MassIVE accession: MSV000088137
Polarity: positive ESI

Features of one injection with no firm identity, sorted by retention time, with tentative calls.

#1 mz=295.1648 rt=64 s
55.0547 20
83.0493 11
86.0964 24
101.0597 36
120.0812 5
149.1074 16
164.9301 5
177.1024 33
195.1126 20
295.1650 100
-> [M+H]+ of C15H22N2O4; a weak lead is Ile-Tyr, CCC(C)C(N)C(=O)NC(Cc1ccc(O)cc1)C(=O)O or something close to it. Class: Carboxylic acids and derivatives. This scan alone may not settle the call.
Peak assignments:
295.1650 = C15H23N2O4+ (precursor)
195.1126 = C10H15N2O2+
177.1024 = C10H13N2O+
149.1074 = C9H13N2+
120.0812 = C8H10N+
101.0597 = C5H9O2+
86.0964 = C5H12N+
83.0493 = C5H7O+
55.0547 = C4H7+
Ranked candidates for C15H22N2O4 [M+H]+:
H-Leu-Tyr-OH, CC(C)CC(N)C(=O)NC(Cc1ccc(O)cc1)C(=O)O 0.15
Ile-Tyr, CCC(C)C(N)C(=O)NC(Cc1ccc(O)cc1)C(=O)O 0.09
not listed 0.76

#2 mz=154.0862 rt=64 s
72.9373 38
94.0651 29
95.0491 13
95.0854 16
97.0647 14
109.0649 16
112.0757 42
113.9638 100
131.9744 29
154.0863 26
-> Best ion formula, uncertain: C8H12NO2+.

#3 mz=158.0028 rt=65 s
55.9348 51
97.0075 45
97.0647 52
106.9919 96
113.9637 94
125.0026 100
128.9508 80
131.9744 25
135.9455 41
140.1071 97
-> Reads as iron adduct ion (FeC5H10O2+). This scan alone may not settle the call.

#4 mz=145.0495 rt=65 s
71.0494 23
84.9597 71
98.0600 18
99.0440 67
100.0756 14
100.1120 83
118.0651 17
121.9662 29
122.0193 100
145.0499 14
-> The ion is C6H9O4+. Some main peaks are unassigned, so the spectrum may be mixed.

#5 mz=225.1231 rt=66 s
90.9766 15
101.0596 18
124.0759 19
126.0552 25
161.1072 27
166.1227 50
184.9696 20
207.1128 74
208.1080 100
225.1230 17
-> Best ion formula, uncertain: C11H17N2O3+.
Peak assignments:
225.1230 = C11H17N2O3+ (precursor)
207.1128 = C11H15N2O2+ (H2O lost)
166.1227 = C10H16NO+ (CHNO2 lost)
161.1072 = C10H13N2+ (CH2O2 + H2O lost)
126.0552 = C6H8NO2+ (C5H9NO lost)
124.0759 = C7H10NO+
101.0596 = C5H9O2+

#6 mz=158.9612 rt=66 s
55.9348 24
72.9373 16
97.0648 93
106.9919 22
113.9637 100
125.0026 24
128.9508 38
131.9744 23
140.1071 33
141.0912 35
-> Reads as inorganic or metal-containing ion.

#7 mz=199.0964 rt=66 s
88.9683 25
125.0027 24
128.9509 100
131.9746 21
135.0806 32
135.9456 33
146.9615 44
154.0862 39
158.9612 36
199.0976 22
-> The ion is C10H15O4+. This scan alone may not settle the call. Some main peaks are unassigned, so the spectrum may be mixed.

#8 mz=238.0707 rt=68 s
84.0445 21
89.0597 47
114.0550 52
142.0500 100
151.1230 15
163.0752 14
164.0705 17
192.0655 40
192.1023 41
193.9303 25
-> Ion C11H12NO5+, likely [M+H]+ of C11H11NO5; structure open.
Peak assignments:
192.0655 = C10H10NO3+ (CH2O2 lost)
164.0705 = C9H10NO2+ (C2H2O3 lost)
163.0752 = C10H11O2+ (CHNO3 lost)
142.0500 = C6H8NO3+ (C5H4O2 lost)
114.0550 = C5H8NO2+
84.0445 = C4H6NO+
Ranked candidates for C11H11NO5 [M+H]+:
O=C(CN1C(=O)CCC1C(=O)O)c1ccco1 0.49
not listed 0.51
